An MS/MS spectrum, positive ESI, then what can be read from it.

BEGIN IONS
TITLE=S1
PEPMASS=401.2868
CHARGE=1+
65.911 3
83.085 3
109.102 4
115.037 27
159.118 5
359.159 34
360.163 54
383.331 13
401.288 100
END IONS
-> Best ion formula, uncertain: C20H42NaO6+. A better scan would help confirm this. Elutes at 363 s.

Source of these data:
Organism or sample type: Rattus norvegicus
Instrument: Q Exactive
Preparation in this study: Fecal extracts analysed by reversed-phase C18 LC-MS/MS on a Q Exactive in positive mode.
Sample metadata: material: feces; treatment: control diet; setting: chronic disruption of rhythms
Dataset: ONR Primary - Rat - fecal
